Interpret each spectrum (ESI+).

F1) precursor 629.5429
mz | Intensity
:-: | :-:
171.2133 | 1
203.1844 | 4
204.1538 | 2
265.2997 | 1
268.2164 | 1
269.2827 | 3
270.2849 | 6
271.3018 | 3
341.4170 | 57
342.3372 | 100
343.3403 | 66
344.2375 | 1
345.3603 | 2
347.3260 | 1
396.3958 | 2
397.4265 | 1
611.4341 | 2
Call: Tentative composition C41H71O4+. What was isolated is the M+2 isotope of that ion. Retention time: 17.4 min.

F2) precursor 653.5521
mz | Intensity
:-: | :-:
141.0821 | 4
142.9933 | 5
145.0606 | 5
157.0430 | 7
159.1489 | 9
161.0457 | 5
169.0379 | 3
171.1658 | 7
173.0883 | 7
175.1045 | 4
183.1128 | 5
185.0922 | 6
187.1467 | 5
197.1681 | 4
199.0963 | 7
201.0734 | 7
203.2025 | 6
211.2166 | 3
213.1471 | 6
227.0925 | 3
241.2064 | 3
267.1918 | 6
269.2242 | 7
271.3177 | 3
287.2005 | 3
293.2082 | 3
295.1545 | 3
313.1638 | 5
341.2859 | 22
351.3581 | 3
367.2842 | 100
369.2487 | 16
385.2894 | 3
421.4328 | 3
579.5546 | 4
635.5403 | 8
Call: Tentative composition C43H73O4+. (p = 0.64). Retention time: 17.4 min.
Assigned peaks: 635.5403 C43H71O3+ (H2O lost); 579.5546 C41H71O+ (C2H2O3 lost); 367.2842 C22H39O4+; 341.2859 C24H37O+; 199.0963 C10H15O4+

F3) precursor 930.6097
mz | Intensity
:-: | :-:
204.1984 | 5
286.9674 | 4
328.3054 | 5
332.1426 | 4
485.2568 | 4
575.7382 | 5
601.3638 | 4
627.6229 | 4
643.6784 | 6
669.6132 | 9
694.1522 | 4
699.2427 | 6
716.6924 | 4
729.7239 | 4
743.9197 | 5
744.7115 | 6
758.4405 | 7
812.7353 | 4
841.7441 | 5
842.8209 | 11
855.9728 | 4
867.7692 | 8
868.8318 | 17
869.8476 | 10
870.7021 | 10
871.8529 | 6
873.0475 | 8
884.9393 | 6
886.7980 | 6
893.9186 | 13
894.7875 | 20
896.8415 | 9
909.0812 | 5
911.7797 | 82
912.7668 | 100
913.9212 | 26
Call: Tentative composition C49H89NO13P+. Much of the strong signal is not assigned to this ion. Retention time: 17.5 min.

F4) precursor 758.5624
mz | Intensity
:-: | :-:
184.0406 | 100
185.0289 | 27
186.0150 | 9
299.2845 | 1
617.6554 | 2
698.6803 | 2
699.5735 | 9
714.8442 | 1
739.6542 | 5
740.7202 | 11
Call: A weak lead: PC 34:3, C42H78NO8P, [M+H]+. What was isolated is the M+2 isotope of that ion. (p = 0.55). Retention time: 17.5 min.

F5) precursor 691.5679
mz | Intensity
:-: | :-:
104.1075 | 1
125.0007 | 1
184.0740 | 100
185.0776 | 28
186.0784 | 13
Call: Tentative composition C38H78N2O6P+. What was isolated is the M+2 isotope of that ion. (p = 0.77). Retention time: 17.6 min.

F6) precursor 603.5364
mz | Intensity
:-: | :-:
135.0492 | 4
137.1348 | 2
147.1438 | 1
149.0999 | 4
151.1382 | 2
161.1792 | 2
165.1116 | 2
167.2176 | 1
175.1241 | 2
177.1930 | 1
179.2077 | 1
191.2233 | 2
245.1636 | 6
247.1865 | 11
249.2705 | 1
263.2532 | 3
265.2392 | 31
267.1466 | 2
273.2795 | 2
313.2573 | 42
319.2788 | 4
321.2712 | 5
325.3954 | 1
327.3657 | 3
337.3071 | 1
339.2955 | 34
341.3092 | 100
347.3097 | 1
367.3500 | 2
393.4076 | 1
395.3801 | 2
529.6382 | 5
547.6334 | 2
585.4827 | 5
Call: Tentative composition C39H71O4+. Much of the strong signal is not assigned to this ion. Retention time: 17.8 min.

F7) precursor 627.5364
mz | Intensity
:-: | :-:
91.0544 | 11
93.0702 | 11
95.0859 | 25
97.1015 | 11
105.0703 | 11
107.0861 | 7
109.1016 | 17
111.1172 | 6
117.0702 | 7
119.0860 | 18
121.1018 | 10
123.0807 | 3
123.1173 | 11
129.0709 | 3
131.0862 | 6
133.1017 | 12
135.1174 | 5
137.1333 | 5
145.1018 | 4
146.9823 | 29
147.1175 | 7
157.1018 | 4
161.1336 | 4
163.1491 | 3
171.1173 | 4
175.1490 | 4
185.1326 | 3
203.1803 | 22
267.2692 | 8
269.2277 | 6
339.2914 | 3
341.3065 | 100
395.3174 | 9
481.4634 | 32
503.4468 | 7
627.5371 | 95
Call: Tentative composition C41H71O4+. Retention time: 17.8 min.
Assigned peaks: 627.5371 C41H71O4+ precursor; 503.4468 C33H59O3+; 481.4634 C31H61O3+; 395.3174 C24H43O4+; 341.3065 C21H41O3+; 269.2277 C20H29+; 267.2692 C18H35O+; 203.1803 C15H23+; 171.1173 C13H15+; 161.1336 C12H17+; 157.1018 C12H13+; 147.1175 C11H15+; 145.1018 C11H13+; 137.1333 C10H17+; 135.1174 C10H15+; 133.1017 C10H13+; 131.0862 C10H11+; 123.1173 C9H15+; 121.1018 C9H13+; 119.0860 C9H11+; 117.0702 C9H9+; 111.1172 C8H15+; 109.1016 C8H13+; 107.0861 C8H11+; 105.0703 C8H9+; 97.1015 C7H13+; 95.0859 C7H11+; 93.0702 C7H9+; 91.0544 C7H7+

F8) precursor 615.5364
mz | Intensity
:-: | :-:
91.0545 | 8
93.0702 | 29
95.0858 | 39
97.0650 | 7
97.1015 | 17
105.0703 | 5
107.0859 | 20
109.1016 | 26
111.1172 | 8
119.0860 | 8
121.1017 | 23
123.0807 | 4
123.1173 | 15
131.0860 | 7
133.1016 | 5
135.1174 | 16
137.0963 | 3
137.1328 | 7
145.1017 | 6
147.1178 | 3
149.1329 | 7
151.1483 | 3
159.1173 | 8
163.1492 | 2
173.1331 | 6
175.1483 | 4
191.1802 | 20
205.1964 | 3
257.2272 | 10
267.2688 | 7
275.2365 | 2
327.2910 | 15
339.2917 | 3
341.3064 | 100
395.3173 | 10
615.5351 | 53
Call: Tentative composition C40H71O4+. Class: Glycerolipids. (p = 0.87). Retention time: 17.8 min.
Assigned peaks: 615.5351 C40H71O4+ precursor; 395.3173 C24H43O4+; 341.3064 C21H41O3+; 327.2910 C20H39O3+; 267.2688 C18H35O+; 257.2272 C19H29+; 191.1802 C14H23+; 173.1331 C13H17+; 159.1173 C12H15+; 149.1329 C11H17+; 145.1017 C11H13+; 137.1328 C10H17+; 135.1174 C10H15+; 133.1016 C10H13+; 131.0860 C10H11+; 123.1173 C9H15+; 121.1017 C9H13+; 119.0860 C9H11+; 111.1172 C8H15+; 109.1016 C8H13+; 107.0859 C8H11+; 105.0703 C8H9+; 97.1015 C7H13+; 97.0650 C6H9O+; 95.0858 C7H11+; 93.0702 C7H9+; 91.0545 C7H7+

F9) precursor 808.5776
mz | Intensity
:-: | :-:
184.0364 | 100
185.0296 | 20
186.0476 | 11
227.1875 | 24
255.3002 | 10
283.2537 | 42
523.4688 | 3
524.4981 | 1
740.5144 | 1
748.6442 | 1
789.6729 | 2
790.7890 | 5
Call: A weak lead: PC 38:6, C46H80NO8P, [M+H]+. What was isolated is the M+2 isotope of that ion. (p = 0.57). Retention time: 17.8 min.

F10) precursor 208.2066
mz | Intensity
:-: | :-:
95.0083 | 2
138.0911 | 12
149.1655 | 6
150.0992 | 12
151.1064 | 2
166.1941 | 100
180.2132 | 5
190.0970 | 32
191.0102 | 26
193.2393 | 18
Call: Tentative composition C14H26N+. Much of the strong signal is not assigned to this ion. Retention time: 17.9 min.

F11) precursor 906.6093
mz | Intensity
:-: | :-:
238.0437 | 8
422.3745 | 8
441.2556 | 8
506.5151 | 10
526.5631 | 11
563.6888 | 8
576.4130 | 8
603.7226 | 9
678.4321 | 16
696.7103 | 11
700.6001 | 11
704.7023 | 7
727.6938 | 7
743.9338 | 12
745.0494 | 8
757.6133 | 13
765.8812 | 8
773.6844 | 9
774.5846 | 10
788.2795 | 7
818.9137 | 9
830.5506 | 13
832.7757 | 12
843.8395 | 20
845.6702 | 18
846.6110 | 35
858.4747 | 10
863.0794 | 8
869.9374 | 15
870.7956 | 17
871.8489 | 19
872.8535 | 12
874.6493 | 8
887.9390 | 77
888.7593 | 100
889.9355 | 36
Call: Tentative composition C47H89NO13P+. Much of the strong signal is not assigned to this ion. Retention time: 18.0 min.

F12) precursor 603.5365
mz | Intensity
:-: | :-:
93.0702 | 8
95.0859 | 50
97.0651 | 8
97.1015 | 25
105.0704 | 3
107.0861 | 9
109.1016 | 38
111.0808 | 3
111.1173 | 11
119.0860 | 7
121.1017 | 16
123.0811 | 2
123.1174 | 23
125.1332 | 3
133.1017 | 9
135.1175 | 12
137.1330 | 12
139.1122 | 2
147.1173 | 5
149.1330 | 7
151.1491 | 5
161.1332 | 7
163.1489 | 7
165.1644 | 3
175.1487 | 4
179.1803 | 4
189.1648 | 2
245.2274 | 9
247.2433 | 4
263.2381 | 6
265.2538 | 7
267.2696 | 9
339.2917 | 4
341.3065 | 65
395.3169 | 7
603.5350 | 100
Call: Ion C39H71O4+, likely [M+H-H2O]+ of C39H72O5; structure open. Class: Glycerolipids. (p = 0.89). Retention time: 18.1 min.
Assigned peaks: 603.5350 C39H71O4+ precursor; 395.3169 C24H43O4+; 341.3065 C21H41O3+; 339.2917 C21H39O3+; 267.2696 C18H35O+; 265.2538 C18H33O+; 263.2381 C18H31O+; 247.2433 C18H31+; 245.2274 C18H29+; 179.1803 C13H23+; 175.1487 C13H19+; 165.1644 C12H21+; 163.1489 C12H19+; 161.1332 C12H17+; 151.1491 C11H19+; 149.1330 C11H17+; 147.1173 C11H15+; 137.1330 C10H17+; 135.1175 C10H15+; 133.1017 C10H13+; 125.1332 C9H17+; 123.1174 C9H15+; 121.1017 C9H13+; 119.0860 C9H11+; 111.1173 C8H15+; 109.1016 C8H13+; 107.0861 C8H11+; 105.0704 C8H9+; 97.1015 C7H13+; 97.0651 C6H9O+; 95.0859 C7H11+; 93.0702 C7H9+

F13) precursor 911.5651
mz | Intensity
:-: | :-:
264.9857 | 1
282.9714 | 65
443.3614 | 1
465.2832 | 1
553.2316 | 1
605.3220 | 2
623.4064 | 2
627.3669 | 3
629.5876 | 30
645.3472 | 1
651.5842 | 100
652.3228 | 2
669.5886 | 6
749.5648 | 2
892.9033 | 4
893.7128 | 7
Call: A weak lead: PI 38:3, C47H85O13P, [M+Na]+. This scan alone may not settle the call. (p = 0.69). Retention time: 18.2 min.

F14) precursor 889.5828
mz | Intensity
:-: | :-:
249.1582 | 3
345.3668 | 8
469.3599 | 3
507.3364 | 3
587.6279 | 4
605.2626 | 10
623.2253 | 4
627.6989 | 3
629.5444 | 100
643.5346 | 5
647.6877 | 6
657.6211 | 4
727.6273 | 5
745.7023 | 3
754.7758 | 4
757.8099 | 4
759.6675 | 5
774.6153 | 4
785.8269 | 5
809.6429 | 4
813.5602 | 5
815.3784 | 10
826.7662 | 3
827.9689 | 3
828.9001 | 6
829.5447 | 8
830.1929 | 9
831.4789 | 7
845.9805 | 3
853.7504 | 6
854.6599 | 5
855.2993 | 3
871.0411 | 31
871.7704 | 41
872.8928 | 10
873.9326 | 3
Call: Likely the lipid PI 38:3 (C47H85O13P, [M+H]+). (p = 0.74). Retention time: 18.2 min.
Assigned peaks: 643.5346 C41H71O5+

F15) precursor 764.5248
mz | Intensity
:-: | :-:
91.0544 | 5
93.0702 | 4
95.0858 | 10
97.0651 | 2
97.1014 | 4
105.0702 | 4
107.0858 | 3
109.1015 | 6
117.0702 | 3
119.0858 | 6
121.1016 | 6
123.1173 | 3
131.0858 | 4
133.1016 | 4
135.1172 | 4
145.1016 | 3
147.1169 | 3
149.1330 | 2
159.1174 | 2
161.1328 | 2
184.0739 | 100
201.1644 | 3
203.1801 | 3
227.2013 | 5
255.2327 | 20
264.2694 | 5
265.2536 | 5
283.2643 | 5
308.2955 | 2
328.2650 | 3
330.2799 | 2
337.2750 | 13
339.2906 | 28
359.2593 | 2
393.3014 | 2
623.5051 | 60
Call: Ion formula C43H75NO8P+; adduct and structure open. This scan alone may not settle the call. (p = 0.93). Retention time: 18.3 min.
Assigned peaks: 623.5051 C41H67O4+; 339.2906 C21H39O3+; 337.2750 C21H37O3+; 283.2643 C18H35O2+; 265.2536 C18H33O+; 264.2694 C18H34N+; 255.2327 C16H31O2+; 227.2013 C14H27O2+; 184.0739 C5H15NO4P+; 135.1172 C10H15+; 133.1016 C10H13+; 131.0858 C10H11+; 121.1016 C9H13+; 119.0858 C9H11+; 109.1015 C8H13+; 95.0858 C7H11+; 93.0702 C7H9+; 91.0544 C7H7+

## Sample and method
Organism: Homo sapiens
MS platform: LTQ Orbitrap Velos
Study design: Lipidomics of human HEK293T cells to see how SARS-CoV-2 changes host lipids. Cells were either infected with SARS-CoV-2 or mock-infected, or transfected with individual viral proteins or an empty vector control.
Time: 24 h
Material: cells
Strain: HEK293T-ACE2
Treatment: SARS-CoV-2 infection (USA-WA1/2020)
Project: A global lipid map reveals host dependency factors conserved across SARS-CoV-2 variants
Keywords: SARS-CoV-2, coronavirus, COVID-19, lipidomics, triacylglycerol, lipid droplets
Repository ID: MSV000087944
